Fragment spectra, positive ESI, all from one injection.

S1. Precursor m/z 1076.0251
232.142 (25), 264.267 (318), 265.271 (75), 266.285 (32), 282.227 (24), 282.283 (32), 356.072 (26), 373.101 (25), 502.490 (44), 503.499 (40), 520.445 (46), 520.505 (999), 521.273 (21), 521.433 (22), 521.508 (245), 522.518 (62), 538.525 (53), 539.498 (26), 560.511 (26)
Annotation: The ion is C68H135N2O6+. Some main peaks are unassigned, so the spectrum may be mixed. tR 12.0 min.

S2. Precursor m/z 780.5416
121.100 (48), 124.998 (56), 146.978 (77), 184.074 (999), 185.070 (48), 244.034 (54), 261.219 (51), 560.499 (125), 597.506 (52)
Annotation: Best ion formula, uncertain: C44H77NO8P+. The selected precursor is its M+2 isotope peak. (p = 0.52). tR 12.1 min.

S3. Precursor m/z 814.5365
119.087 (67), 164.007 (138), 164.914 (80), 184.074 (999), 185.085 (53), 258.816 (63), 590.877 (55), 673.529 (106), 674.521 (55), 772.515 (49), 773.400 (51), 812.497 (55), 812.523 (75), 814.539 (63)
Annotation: Best ion formula, uncertain: C47H77NO8P+. This scan alone may not settle the call. (p = 0.72). tR 13.1 min.

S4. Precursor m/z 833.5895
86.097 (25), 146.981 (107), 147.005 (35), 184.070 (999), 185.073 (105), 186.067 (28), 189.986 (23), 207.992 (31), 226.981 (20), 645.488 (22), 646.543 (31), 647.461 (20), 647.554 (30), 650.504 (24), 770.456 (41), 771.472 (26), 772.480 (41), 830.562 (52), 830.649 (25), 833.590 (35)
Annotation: Best ion formula, uncertain: C48H83NO8P+. The selected precursor is its M+1 isotope peak. tR 13.2 min.

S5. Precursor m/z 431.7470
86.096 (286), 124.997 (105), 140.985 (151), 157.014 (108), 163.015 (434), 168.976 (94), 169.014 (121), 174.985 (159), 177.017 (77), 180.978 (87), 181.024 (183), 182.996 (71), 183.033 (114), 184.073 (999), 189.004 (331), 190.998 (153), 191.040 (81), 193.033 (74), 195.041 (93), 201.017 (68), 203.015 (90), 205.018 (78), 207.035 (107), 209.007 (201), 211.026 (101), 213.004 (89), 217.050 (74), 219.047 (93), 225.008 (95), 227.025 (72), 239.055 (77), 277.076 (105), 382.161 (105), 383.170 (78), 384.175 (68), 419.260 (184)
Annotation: By mass alone: 86.096 C5H12N+. tR 13.3 min.

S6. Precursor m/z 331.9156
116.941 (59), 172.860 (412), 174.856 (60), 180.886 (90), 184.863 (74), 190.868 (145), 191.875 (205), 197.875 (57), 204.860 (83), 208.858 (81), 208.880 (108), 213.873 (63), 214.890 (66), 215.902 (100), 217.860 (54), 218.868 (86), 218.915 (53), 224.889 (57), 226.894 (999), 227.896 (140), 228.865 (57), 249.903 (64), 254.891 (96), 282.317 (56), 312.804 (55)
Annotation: Likely inorganic or metal-containing ion. (p = 0.65). tR 13.8 min.

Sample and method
Organism or sample type: Mus musculus
MS platform: maXis
Method: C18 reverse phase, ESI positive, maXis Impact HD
Health: healthy
Treatment: vehicle gavage
Material: gall bladder
Extract: methanol-water (7:3)
Background: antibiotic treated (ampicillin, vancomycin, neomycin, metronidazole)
Data set: Antibiotic Mice All Tissue
Repository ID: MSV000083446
